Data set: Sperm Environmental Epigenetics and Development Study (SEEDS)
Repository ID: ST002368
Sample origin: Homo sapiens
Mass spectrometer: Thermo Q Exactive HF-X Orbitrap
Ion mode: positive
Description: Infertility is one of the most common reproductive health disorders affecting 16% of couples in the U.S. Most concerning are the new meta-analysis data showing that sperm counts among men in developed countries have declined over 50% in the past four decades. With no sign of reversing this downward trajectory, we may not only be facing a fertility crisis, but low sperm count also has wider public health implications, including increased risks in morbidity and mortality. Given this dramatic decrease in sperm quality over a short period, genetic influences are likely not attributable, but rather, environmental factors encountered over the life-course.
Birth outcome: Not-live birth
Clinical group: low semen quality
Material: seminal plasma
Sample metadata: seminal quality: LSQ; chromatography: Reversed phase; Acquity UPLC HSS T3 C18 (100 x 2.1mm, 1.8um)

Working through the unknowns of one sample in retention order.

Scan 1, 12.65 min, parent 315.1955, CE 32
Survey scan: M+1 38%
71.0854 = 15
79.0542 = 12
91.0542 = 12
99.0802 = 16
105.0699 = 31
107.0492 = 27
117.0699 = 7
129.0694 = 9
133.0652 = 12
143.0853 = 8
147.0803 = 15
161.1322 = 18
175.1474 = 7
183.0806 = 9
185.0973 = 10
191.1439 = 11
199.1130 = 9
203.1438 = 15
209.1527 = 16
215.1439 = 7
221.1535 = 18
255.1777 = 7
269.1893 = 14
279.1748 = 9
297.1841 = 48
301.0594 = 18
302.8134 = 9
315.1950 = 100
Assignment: The ion is C20H27O3+. (p = 0.99).
Peak formulas, by exact mass: m/z 71.0854 C5H11+ | m/z 79.0542 C6H7+ | m/z 91.0542 C7H7+ | m/z 99.0802 C6H11O+ | m/z 105.0699 C8H9+ | m/z 107.0492 C7H7O+ | m/z 117.0699 C9H9+ | m/z 129.0694 C10H9+ | m/z 133.0652 C9H9O+ | m/z 143.0853 C11H11+ | m/z 147.0803 C10H11O+ | m/z 161.1322 C12H17+ | m/z 175.1474 C13H19+ | m/z 183.0806 C13H11O+ | m/z 191.1439 C13H19O+ | m/z 203.1438 C14H19O+ | m/z 215.1439 C15H19O+ | m/z 221.1535 C14H21O2+ (loss of C6H6O) | m/z 269.1893 C19H25O+ (loss of CH2O2) | m/z 279.1748 C20H23O+ (loss of 2 H2O) | m/z 315.1950 C20H27O3+ precursor
Chance of each structure for C20H28O4 [M+H-H2O]+: CCCCCC(=O)C=CC1C=CC(=O)C1CC=CCCCC(=O)O 0.21 | CCCCCC(O)C(O)C=CC=CC#CC=CC1CCCC(=O)O1 0.07 | none of these 0.72

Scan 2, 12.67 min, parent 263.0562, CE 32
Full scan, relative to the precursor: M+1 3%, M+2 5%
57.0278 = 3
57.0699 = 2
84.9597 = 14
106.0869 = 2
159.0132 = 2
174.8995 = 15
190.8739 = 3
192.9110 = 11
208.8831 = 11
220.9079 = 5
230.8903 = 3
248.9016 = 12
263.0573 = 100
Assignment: Likely inorganic or metal-containing ion. (p = 0.80)

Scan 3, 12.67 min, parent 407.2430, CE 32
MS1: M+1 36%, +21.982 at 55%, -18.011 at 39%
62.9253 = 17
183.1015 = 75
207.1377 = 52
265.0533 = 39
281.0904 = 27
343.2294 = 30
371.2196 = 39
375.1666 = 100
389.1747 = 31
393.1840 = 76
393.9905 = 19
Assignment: Best ion formula, uncertain: C23H35O6+. This scan alone may not settle the call.

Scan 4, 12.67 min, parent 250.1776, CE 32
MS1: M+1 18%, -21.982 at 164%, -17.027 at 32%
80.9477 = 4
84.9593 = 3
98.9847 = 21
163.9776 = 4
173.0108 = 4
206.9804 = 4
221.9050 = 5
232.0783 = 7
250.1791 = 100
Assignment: The ion is C13H25NNaO2+. This ion alone may not settle the call.

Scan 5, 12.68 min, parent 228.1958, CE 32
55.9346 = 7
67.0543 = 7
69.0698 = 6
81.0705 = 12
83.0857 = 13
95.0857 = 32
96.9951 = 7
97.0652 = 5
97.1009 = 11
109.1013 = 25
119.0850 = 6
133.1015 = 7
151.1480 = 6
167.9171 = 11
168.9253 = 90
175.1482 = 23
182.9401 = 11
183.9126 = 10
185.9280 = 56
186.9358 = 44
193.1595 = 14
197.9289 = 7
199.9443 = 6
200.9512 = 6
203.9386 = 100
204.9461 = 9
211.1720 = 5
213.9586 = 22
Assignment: Best ion formula, uncertain: C13H26NO2+. The call may need more than this one scan. Some main peaks are unassigned, so the spectrum may be mixed. The spectrum may be mixed.

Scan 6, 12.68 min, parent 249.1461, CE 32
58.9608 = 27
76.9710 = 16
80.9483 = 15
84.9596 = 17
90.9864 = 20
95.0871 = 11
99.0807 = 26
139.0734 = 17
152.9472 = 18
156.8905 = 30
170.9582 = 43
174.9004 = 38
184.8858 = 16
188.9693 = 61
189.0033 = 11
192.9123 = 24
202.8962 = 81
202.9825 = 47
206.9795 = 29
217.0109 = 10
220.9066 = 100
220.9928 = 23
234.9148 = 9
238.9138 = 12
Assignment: The ion is C13H22NaO3+. This ion alone may not settle the call. The spectrum may be mixed.

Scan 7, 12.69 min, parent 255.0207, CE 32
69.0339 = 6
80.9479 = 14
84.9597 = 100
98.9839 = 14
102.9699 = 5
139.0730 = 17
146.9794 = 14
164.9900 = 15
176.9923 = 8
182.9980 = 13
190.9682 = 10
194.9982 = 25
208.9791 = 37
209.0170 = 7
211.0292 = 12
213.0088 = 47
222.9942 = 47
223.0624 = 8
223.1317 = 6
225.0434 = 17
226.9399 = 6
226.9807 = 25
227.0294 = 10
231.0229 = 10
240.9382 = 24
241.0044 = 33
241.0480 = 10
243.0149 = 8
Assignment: Likely calcium adduct ion: CaC6H15O6S+. (p = 0.57) The spectrum may be mixed.

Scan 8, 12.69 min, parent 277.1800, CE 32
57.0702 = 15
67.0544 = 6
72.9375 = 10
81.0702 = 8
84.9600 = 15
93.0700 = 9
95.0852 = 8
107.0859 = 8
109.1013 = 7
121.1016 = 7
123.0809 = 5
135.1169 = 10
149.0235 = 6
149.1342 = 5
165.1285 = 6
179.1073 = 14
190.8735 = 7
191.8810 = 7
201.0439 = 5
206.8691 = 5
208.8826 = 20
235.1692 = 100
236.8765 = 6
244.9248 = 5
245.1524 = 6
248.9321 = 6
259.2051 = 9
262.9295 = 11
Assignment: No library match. Ranked ion formulas (unconfirmed): C17H25O3+ (score 0.41, explains 59%). Neutral losses: C2H2O to 235.1692. By mass alone: 135.1169 C10H15+, 123.0809 C8H11O+, 121.1016 C9H13+, 109.1013 C8H13+, 107.0859 C8H11+, 95.0852 C7H11+, 93.0700 C7H9+, 81.0702 C6H9+, 67.0544 C5H7+, 57.0702 C4H9+. The spectrum may be mixed.

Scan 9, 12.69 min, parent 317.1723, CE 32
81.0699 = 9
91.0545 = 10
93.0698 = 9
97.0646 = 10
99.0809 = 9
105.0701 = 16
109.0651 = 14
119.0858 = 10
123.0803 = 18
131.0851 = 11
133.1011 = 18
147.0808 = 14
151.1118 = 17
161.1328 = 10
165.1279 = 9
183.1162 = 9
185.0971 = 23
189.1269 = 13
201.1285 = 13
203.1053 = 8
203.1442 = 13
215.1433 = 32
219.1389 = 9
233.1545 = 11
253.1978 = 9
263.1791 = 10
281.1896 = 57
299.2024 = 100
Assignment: Best ion formula, uncertain: C17H26NaO4+. This scan alone may not settle the call. (p = 0.78) The spectrum may be mixed.
Peak formulas, by exact mass: m/z 81.0699 C6H9+ | m/z 91.0545 C7H7+ | m/z 93.0698 C7H9+ | m/z 97.0646 C6H9O+ | m/z 99.0809 C6H11O+ | m/z 105.0701 C8H9+ | m/z 109.0651 C7H9O+ | m/z 119.0858 C9H11+ | m/z 123.0803 C8H11O+ | m/z 131.0851 C10H11+ | m/z 133.1011 C10H13+ | m/z 147.0808 C10H11O+ | m/z 151.1118 C10H15O+ | m/z 161.1328 C12H17+ | m/z 165.1279 C11H17O+ | m/z 183.1162 C14H15+ | m/z 189.1269 C13H17O+ | m/z 201.1285 C14H17O+ | m/z 203.1053 C11H16NaO2+ | m/z 203.1442 C14H19O+ | m/z 215.1433 C15H19O+ | m/z 219.1389 C14H19O2+ (loss of C3H7NaO2) | m/z 233.1545 C15H21O2+ (loss of C2H5NaO2)

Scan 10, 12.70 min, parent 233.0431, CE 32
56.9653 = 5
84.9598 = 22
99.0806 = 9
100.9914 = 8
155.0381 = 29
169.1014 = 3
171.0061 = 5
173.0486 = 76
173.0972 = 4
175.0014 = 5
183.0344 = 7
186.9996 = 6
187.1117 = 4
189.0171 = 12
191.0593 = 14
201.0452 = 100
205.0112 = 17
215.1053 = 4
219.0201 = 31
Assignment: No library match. No confident formula. The spectrum may be mixed.

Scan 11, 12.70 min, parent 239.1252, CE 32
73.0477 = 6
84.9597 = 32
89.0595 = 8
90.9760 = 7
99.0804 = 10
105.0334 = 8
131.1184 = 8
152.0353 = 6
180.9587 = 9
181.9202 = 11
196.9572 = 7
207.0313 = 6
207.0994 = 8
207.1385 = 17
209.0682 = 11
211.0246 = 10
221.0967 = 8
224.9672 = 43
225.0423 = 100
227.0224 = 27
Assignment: Likely siloxane background ion. (p = 0.95) The spectrum may be mixed.

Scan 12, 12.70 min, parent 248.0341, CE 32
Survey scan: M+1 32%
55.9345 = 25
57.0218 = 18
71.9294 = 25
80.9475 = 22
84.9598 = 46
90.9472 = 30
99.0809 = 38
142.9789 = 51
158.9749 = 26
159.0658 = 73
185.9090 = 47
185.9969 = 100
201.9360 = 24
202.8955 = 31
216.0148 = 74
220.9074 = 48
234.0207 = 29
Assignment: Likely inorganic or metal-containing ion. (p = 0.80)

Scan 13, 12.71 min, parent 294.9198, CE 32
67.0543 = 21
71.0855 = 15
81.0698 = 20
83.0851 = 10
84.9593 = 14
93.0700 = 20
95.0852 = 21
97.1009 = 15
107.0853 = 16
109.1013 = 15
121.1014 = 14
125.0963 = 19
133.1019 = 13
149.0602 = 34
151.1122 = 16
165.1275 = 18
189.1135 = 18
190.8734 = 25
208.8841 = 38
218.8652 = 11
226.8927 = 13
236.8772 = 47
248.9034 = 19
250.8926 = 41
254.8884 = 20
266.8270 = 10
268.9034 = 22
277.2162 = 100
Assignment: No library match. No confident formula. By mass alone: 93.0700 C7H9+, 83.0851 C6H11+, 81.0698 C6H9+, 71.0855 C5H11+, 67.0543 C5H7+. The spectrum may be mixed.

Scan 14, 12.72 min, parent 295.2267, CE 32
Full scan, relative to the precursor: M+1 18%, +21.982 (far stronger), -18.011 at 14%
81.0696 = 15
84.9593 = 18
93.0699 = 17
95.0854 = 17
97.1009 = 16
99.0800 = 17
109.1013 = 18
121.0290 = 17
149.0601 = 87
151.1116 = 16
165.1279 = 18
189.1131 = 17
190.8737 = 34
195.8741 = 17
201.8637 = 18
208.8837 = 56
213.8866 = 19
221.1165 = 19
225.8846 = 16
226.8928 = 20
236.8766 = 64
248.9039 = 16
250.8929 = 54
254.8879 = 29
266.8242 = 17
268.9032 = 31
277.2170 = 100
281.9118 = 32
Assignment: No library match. No confident formula. Neutral losses: H2O to 277.2170. By mass alone: 165.1279 C11H17O+, 151.1116 C10H15O+, 109.1013 C8H13+, 97.1009 C7H13+, 95.0854 C7H11+, 93.0699 C7H9+, 81.0696 C6H9+.

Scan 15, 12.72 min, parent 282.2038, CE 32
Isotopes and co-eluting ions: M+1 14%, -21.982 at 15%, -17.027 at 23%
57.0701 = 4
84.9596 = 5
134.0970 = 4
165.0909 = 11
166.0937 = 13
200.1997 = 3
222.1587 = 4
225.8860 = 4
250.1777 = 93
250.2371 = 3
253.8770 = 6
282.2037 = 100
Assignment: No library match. No confident formula. Neutral losses: CH4O to 250.1777.

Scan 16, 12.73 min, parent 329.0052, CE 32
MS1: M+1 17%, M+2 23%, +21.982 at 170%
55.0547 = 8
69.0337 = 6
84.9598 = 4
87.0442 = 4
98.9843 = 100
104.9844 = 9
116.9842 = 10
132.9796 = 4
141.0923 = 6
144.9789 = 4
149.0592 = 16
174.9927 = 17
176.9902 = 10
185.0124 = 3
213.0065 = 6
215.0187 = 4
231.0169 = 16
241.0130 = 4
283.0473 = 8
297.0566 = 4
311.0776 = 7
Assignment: Best ion formula, uncertain: C9H19Cl3O4P+. What was isolated is the M+2 isotope of that ion. (p = 0.77)

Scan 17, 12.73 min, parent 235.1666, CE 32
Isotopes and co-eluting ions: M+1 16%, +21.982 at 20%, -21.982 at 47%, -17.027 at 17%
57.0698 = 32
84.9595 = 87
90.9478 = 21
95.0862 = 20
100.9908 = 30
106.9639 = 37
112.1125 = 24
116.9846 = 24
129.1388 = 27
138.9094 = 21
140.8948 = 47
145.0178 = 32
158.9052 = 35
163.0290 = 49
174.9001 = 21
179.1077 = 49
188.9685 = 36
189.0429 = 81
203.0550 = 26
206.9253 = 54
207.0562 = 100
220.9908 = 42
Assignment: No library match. No confident formula. By mass alone: 129.1388 C7H17N2+, 112.1125 C7H14N+, 57.0698 C4H9+.

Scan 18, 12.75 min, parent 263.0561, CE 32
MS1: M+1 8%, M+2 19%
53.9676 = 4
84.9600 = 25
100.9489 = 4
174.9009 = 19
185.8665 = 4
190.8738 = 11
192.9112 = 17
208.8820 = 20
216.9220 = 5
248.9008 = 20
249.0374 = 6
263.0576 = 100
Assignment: Likely inorganic or metal-containing ion. (p = 0.80)

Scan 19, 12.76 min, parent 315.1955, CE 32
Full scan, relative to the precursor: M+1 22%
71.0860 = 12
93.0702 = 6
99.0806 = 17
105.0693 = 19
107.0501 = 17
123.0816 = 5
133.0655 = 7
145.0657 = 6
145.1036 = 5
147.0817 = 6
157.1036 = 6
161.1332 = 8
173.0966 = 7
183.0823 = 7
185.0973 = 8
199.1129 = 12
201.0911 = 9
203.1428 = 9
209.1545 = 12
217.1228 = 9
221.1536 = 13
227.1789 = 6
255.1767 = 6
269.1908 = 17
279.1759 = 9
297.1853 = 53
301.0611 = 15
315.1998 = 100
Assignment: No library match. No confident formula. Neutral losses: H2O to 297.1853, CH2O2 to 269.1908. By mass alone: 99.0806 C6H11O+, 93.0702 C7H9+, 71.0860 C5H11+.
